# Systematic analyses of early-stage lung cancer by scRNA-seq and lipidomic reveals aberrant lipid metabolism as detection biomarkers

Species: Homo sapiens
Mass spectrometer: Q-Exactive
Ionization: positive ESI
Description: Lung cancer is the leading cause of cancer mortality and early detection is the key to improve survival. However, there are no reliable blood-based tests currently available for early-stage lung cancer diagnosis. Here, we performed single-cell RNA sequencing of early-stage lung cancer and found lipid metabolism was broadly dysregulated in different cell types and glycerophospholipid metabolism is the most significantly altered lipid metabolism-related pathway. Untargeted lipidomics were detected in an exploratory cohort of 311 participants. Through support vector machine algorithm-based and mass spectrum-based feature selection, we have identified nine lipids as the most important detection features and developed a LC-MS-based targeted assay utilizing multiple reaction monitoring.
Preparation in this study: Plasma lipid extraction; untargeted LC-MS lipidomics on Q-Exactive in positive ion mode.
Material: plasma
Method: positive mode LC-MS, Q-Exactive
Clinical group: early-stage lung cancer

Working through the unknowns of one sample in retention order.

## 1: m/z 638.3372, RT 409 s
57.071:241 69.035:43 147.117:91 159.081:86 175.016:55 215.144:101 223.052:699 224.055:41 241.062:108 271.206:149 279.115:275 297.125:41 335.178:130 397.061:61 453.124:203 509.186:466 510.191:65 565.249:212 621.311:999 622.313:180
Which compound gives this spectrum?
Tentatively CC(C)(C)c1ccc(OP2OCC3(CO2)COP(=O)(Oc2ccc(C(C)(C)C)cc2C(C)(C)C)OC3)c(C(C)(C)C)c1 (C33H50O7P2, [M+NH4]+). Confidence 0.55.
Peak assignments: 57.071 C4H9+; 147.117 C11H15+; 159.081 C11H11O+; 175.016 C6H8O4P+; 215.144 C15H19O+; 241.062 C11H14O4P+; 271.206 C19H27O+; 297.125 C15H22O4P+; 397.061 C17H19O7P2+; 453.124 C21H27O7P2+; 509.186 C25H35O7P2+; 565.249 C29H43O7P2+ loss of C4H11N; 621.311 C33H51O7P2+ loss of NH3
Ranked candidates for C33H50O7P2 [M+NH4]+: CC(C)(C)c1ccc(OP2OCC3(CO2)COP(=O)(Oc2ccc(C(C)(C)C)cc2C(C)(C)C)OC3)c(C(C)(C)C)c1 0.55; other 0.45

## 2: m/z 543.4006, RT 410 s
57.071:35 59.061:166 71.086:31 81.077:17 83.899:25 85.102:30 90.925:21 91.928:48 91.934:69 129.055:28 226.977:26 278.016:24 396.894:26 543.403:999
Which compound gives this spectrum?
Tentative composition C32H56NaO5+. Another ion of the same compound would help confirm this.

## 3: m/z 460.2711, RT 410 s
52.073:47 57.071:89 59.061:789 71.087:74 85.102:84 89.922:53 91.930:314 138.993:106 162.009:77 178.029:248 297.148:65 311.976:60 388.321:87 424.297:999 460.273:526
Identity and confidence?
Mass differences fit HCl to 424.297. By mass alone: 85.102 C6H13+, 71.087 C5H11+, 59.061 C2H7N2+, 57.071 C4H9+. No formula scored well. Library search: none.

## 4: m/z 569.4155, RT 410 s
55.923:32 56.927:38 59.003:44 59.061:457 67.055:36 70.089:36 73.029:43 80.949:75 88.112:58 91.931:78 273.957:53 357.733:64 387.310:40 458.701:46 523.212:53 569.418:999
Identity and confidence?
By mass alone: 88.112 C5H14N+, 73.029 C3H5O2+, 67.055 C5H7+, 59.061 C2H7N2+. Candidate ion formulas, none certain: C31H57N2O7+ (40% of fragment height). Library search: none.

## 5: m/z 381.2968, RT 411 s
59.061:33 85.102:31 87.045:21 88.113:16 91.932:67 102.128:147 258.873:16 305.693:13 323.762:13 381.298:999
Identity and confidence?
Ion formula C21H42NaO4+; adduct and structure open. Another ion of the same compound would help confirm this.

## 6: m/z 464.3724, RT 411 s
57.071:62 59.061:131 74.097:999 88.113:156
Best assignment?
Tentative composition C28H50NO4+. A better scan would help confirm this. Confidence 0.83.
Peak assignments: 57.071 C4H9+; 74.097 C4H12N+; 88.113 C5H14N+

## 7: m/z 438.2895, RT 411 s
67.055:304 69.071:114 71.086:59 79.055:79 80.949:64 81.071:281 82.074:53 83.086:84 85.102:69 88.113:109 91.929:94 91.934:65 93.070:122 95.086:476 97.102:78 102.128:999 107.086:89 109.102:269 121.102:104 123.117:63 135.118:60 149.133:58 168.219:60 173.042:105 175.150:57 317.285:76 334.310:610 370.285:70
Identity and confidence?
By mass alone: 149.133 C11H17+, 135.118 C10H15+, 121.102 C9H13+, 109.102 C8H13+, 107.086 C8H11+, 102.128 C6H16N+, 97.102 C7H13+, 95.086 C7H11+, 93.070 C7H9+, 88.113 C5H14N+, 85.102 C6H13+, 83.086 C6H11+, 81.071 C6H9+, 79.055 C6H7+, 71.086 C5H11+, 69.071 C5H9+, 67.055 C5H7+. No formula scored well. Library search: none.

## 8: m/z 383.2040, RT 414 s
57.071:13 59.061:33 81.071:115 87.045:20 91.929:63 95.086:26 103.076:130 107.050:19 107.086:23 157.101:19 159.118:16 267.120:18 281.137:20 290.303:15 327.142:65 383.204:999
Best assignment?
Tentatively Tributyl citrate, CCCCOC(=O)CC(O)(CC(=O)OCCCC)C(=O)OCCCC (C18H32O7, [M+Na]+). A better scan would help confirm this. Confidence 0.70.
Peak assignments: 57.071 C4H9+; 81.071 C6H9+; 87.045 C4H7O2+; 95.086 C7H11+; 103.076 C5H11O2+; 107.050 C7H7O+; 107.086 C8H11+; 157.101 C12H13+; 159.118 C12H15+; 267.120 C12H20NaO5+; 281.137 C13H22NaO5+; 327.142 C14H24NaO7+ loss of C4H8; 383.204 precursor
Ranked candidates for C18H32O7 [M+Na]+: Tributyl citrate, CCCCOC(=O)CC(O)(CC(=O)OCCCC)C(=O)OCCCC 0.70; other 0.30
